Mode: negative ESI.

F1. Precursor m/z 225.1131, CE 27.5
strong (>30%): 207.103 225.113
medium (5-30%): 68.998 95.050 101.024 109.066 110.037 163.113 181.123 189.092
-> Ion formula probably C12H17O4-. This spectrum alone may not be enough to confirm it.
Peak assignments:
- m/z 225.113 C12H17O4- precursor
- m/z 207.103 C12H15O3- loss of H2O
- m/z 189.092 C12H13O2- loss of 2 H2O
- m/z 181.123 C11H17O2- loss of CO2
- m/z 163.113 C11H15O- loss of CH2O3
- m/z 110.037 C6H6O2-•
- m/z 109.066 C7H9O-
- m/z 101.024 C4H5O3-
- m/z 95.050 C6H7O-
- m/z 68.998 C3HO2-

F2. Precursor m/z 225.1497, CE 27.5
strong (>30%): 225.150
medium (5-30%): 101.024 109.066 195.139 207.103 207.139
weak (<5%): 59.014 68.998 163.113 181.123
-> A weak lead: FA 13:2;O, C13H22O3, [M-H]-.
Peak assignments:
- m/z 225.150 C13H21O3- precursor
- m/z 207.139 C13H19O2- loss of H2O
- m/z 195.139 C12H19O2- loss of CH2O
- m/z 181.123 C11H17O2- loss of C2H4O
- m/z 163.113 C11H15O- loss of C2H6O2
- m/z 109.066 C7H9O-
- m/z 101.024 C4H5O3-
- m/z 68.998 C3HO2-
- m/z 59.014 C2H3O2-

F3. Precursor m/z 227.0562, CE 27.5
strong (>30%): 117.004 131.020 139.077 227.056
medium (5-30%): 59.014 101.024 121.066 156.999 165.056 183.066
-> Ion C10H11O6-, likely [M-H]- of C10H12O6; structure open.
Peak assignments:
- m/z 227.056 C10H11O6- precursor
- m/z 183.066 C9H11O4- loss of CO2
- m/z 165.056 C9H9O3- loss of CH2O3
- m/z 139.077 C8H11O2- loss of C2O4
- m/z 121.066 C8H9O-
- m/z 101.024 C4H5O3-
- m/z 59.014 C2H3O2-
Ranked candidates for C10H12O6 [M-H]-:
- Carlosic acid, CCCC(=O)C1=C(O)C(CC(=O)O)OC1=O (20%)
- CCCC(O)=C1C(=O)OC(CC(=O)O)C1=O (14%)
- not listed (66%)

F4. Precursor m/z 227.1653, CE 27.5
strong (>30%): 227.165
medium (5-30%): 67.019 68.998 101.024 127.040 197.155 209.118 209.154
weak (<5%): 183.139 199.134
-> Composition C13H23O3-; not identified further.
Peak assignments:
- m/z 227.165 C13H23O3- precursor
- m/z 209.154 C13H21O2- loss of H2O
- m/z 199.134 C11H19O3- loss of C2H4
- m/z 197.155 C12H21O2- loss of CH2O
- m/z 183.139 C11H19O2- loss of C2H4O
- m/z 127.040 C6H7O3-
- m/z 101.024 C4H5O3-
- m/z 68.998 C3HO2-
- m/z 67.019 C4H3O-

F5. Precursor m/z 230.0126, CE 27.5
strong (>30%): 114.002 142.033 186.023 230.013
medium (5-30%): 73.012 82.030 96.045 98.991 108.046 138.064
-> Tentatively O=C(O)C1CSC2(C(=O)O)CCC(=O)N12 (C8H9NO5S, [M-H]-). Class: Carboxylic acids and derivatives.
Peak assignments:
- m/z 230.013 C8H8NO5S- precursor
- m/z 186.023 C7H8NO3S- loss of CO2
- m/z 142.033 C6H8NOS- loss of C2O4
- m/z 114.002 C4H4NOS-
- m/z 108.046 C6H6NO-
- m/z 98.991 C4H3OS-
- m/z 96.045 C5H6NO-
- m/z 82.030 C4H4NO-
- m/z 73.012 C3H5S-
Ranked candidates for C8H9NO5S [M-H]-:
- O=C(O)C1CSC2(C(=O)O)CCC(=O)N12 (54%)
- not listed (46%)

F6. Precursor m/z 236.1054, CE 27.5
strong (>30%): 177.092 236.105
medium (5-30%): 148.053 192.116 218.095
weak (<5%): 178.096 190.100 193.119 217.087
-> Mass differences fit H2O to 218.095, CO2 to 192.116.

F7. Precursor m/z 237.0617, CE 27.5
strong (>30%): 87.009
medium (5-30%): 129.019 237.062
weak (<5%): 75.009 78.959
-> Tentatively O=C(O)C(=O)CC(O)C(O)C(O)C(O)CO (C8H14O8, [M-H]-).
Peak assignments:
- m/z 237.062 C8H13O8- precursor
- m/z 129.019 C5H5O4-
- m/z 87.009 C3H3O3-
Ranked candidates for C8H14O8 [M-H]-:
- O=C(O)C(=O)CC(O)C(O)C(O)C(O)CO (52%)
- 3-Deoxy-manno-oct-2-ulosonic acid, O=C(O)C1(O)CC(O)C(O)C(C(O)CO)O1 (26%)
- not listed (22%)

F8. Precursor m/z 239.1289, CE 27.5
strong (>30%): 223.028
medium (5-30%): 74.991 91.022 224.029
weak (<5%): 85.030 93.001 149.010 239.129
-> Ion formula probably C13H19O4-. This spectrum alone may not be enough to confirm it. Some main peaks are unassigned, so the spectrum may be mixed.

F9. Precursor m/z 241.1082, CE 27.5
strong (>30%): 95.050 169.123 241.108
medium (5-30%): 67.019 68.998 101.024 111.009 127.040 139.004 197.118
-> Ion formula probably C12H17O5-. This spectrum alone may not be enough to confirm it.
Peak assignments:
- m/z 241.108 C12H17O5- precursor
- m/z 197.118 C11H17O3- loss of CO2
- m/z 169.123 C10H17O2- loss of C2O3
- m/z 127.040 C6H7O3-
- m/z 111.009 C5H3O3-
- m/z 101.024 C4H5O3-
- m/z 95.050 C6H7O-
- m/z 68.998 C3HO2-
- m/z 67.019 C4H3O-

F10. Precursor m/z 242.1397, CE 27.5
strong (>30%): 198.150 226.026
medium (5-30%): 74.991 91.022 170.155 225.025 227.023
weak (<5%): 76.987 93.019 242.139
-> Mass differences fit CO2 to 198.150. By mass alone: 170.155 C10H20NO-.

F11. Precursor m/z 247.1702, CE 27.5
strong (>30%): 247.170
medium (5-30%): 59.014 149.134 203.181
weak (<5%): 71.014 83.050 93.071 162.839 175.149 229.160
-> Ion C16H23O2-, likely [M-H]- of C16H24O2; structure open. Class: Fatty Acyls.
Peak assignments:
- m/z 247.170 C16H23O2- precursor
- m/z 229.160 C16H21O- loss of H2O
- m/z 203.181 C15H23- loss of CO2
- m/z 175.149 C13H19- loss of C3H4O2
- m/z 149.134 C11H17- loss of C5H6O2
- m/z 83.050 C5H7O-
- m/z 59.014 C2H3O2-

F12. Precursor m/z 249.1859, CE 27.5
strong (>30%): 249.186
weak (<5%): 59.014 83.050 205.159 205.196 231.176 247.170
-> Probably FA 16:3, C16H26O2, as [M-H]-.
Peak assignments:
- m/z 249.186 C16H25O2- precursor
- m/z 231.176 C16H23O- loss of H2O
- m/z 205.196 C15H25- loss of CO2
- m/z 83.050 C5H7O-
- m/z 59.014 C2H3O2-

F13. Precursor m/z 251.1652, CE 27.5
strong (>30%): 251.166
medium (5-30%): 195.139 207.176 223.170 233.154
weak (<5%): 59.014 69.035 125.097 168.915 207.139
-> A weak lead: FA 15:3;O, C15H24O3, [M-H]-.
Peak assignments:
- m/z 251.166 C15H23O3- precursor
- m/z 233.154 C15H21O2- loss of H2O
- m/z 223.170 C14H23O2- loss of CO
- m/z 207.176 C14H23O- loss of CO2
- m/z 207.139 C13H19O2- loss of C2H4O
- m/z 195.139 C12H19O2- loss of C3H4O
- m/z 125.097 C8H13O-
- m/z 69.035 C4H5O-
- m/z 59.014 C2H3O2-

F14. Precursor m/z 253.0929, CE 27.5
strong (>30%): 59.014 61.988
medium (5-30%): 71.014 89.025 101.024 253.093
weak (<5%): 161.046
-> Ion formula probably C9H17O8-.
Peak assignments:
- m/z 253.093 C9H17O8- precursor
- m/z 161.046 C6H9O5- loss of C3H8O3
- m/z 101.024 C4H5O3-
- m/z 89.025 C3H5O3-
- m/z 71.014 C3H3O2-
- m/z 59.014 C2H3O2-

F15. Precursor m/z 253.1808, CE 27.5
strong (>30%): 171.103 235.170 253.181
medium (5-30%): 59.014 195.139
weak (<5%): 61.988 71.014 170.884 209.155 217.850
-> Ion C15H25O3-, likely [M-H]- of C15H26O3; structure open. Class: Fatty Acyls.
Peak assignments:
- m/z 253.181 C15H25O3- precursor
- m/z 235.170 C15H23O2- loss of H2O
- m/z 209.155 C13H21O2- loss of C2H4O
- m/z 195.139 C12H19O2- loss of C3H6O
- m/z 171.103 C9H15O3- loss of C6H10
- m/z 71.014 C3H3O2-
- m/z 59.014 C2H3O2-

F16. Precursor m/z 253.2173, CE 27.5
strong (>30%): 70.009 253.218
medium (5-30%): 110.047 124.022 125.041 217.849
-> Ion C16H29O2-, likely [M-H]- of C16H30O2; structure open. Some main peaks are unassigned, so the spectrum may be mixed.

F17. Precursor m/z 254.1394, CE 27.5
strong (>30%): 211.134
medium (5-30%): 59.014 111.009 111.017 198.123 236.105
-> Mass differences fit HNCO to 211.134. By mass alone: 111.009 C5H3O3-, 59.014 C2H3O2-. Ranked ion formulas (unconfirmed): C13H20NO4- (score 0.44, explains 62%).

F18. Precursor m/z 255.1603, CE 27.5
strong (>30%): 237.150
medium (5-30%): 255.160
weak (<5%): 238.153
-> Ion C14H23O4-, likely [M-H]- of C14H24O4; structure open. Class: Fatty Acyls.
Peak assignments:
- m/z 255.160 C14H23O4- precursor
- m/z 237.150 C14H21O3- loss of H2O

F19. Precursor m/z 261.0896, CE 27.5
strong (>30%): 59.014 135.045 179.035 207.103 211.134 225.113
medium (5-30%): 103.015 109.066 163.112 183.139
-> Mass differences fit HCl to 225.113. By mass alone: 109.066 C7H9O-, 59.014 C2H3O2-.

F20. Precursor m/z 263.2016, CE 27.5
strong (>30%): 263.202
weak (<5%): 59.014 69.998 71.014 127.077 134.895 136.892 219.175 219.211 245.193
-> A weak lead: FA 17:3, C17H28O2, [M-H]-.

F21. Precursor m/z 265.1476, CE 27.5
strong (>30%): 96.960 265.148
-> Likely Dodecyl sulfate, CCCCCCCCCCCCOS(=O)(=O)O or a close isomer (C12H26O4S, [M-H]-). Class: Organic sulfuric acids and derivatives.
Peak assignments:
- m/z 265.148 C12H25O4S- precursor
- m/z 96.960 HO4S-
Ranked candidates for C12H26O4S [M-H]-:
- Dodecyl sulfate, CCCCCCCCCCCCOS(=O)(=O)O (71%)
- not listed (29%)

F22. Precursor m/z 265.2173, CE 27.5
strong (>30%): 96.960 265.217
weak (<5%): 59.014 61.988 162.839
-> Ion formula probably C17H29O2-.

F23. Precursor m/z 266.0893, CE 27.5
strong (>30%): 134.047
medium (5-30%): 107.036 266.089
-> Likely Adenosine, Nc1ncnc2c1ncn2C1OC(CO)C(O)C1O (C10H13N5O4, [M-H]-).
Peak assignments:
- m/z 266.089 C10H12N5O4- precursor
- m/z 134.047 C5H4N5- deprotonated adenine
- m/z 107.036 C4H3N4-
Ranked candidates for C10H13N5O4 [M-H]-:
- Adenosine, Nc1ncnc2c1ncn2C1OC(CO)C(O)C1O (78%)
- not listed (22%)

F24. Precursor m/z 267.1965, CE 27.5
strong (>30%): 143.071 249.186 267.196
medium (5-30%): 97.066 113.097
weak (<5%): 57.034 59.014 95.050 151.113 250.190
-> A weak lead: FA 16:2;O, C16H28O3, [M-H]-.
Peak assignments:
- m/z 267.196 C16H27O3- precursor
- m/z 249.186 C16H25O2- loss of H2O
- m/z 151.113 C10H15O-
- m/z 143.071 C7H11O3-
- m/z 113.097 C7H13O-
- m/z 97.066 C6H9O-
- m/z 95.050 C6H7O-
- m/z 59.014 C2H3O2-
- m/z 57.034 C3H5O-

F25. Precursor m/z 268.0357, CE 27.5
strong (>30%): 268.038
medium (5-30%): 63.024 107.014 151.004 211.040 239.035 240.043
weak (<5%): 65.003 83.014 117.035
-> By mass alone: 83.014 C4H3O2-, 63.024 C5H3-.

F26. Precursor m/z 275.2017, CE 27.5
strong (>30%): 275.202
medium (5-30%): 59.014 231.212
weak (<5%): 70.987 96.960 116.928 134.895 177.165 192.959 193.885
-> Mass differences fit CO2 to 231.212. Ranked ion formulas (unconfirmed): C18H27O2- (score 0.75, explains 43%). If C18H27O2-: fragments: 231.212 C17H27-, 177.165 C13H21-, 59.014 C2H3O2-.

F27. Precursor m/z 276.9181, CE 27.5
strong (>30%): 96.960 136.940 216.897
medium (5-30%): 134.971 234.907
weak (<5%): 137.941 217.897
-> Likely inorganic or metal-containing ion.

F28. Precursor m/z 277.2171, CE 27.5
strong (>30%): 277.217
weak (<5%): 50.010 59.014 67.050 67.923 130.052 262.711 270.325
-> Ion C18H29O2-, likely [M-H]- of C18H30O2; structure open.

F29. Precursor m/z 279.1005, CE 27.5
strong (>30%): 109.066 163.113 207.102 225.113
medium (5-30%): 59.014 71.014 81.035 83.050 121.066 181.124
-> Tentatively 4-Oxododecanedioic acid, O=C(O)CCCCCCCC(=O)CCC(=O)O (C12H20O5, [M+Cl]-).
Peak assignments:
- m/z 225.113 C12H17O4- loss of H3ClO
- m/z 207.102 C12H15O3- loss of H5ClO2
- m/z 181.124 C11H17O2- loss of CH3ClO3
- m/z 163.113 C11H15O-
- m/z 121.066 C8H9O-
- m/z 109.066 C7H9O-
- m/z 83.050 C5H7O-
- m/z 81.035 C5H5O-
- m/z 71.014 C3H3O2-
- m/z 59.014 C2H3O2-
Ranked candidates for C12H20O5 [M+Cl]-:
- 4-Oxododecanedioic acid, O=C(O)CCCCCCCC(=O)CCC(=O)O (56%)
- not listed (44%)

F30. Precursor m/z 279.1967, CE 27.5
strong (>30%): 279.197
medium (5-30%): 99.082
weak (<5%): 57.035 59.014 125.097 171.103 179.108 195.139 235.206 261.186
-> Probably FA 17:3;O, C17H28O3, as [M-H]-.
Peak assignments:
- m/z 279.197 C17H27O3- precursor
- m/z 261.186 C17H25O2- loss of H2O
- m/z 235.206 C16H27O- loss of CO2
- m/z 195.139 C12H19O2- loss of C5H8O
- m/z 179.108 C11H15O2-
- m/z 171.103 C9H15O3-
- m/z 125.097 C8H13O-
- m/z 99.082 C6H11O-
- m/z 59.014 C2H3O2-
- m/z 57.035 C3H5O-

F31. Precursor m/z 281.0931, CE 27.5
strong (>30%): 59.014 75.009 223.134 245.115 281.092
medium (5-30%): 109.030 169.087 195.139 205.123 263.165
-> By mass alone: 169.087 C9H13O3-, 109.030 C6H5O2-, 75.009 C2H3O3-, 59.014 C2H3O2-.

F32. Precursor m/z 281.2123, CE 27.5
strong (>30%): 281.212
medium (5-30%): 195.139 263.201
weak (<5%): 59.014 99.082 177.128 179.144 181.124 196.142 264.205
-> A weak lead: FA 17:2;O, C17H30O3, [M-H]-.
Peak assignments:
- m/z 281.212 C17H29O3- precursor
- m/z 263.201 C17H27O2- loss of H2O
- m/z 195.139 C12H19O2- loss of C5H10O
- m/z 179.144 C12H19O-
- m/z 99.082 C6H11O-
- m/z 59.014 C2H3O2-

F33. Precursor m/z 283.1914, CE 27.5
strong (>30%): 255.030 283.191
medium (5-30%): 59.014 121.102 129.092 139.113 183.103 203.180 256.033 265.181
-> Ion C16H27O4-, likely [M-H]- of C16H28O4; structure open.

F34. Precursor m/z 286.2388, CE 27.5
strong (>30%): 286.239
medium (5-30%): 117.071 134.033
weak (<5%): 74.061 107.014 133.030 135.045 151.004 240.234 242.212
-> Composition C16H32NO3-; not identified further.
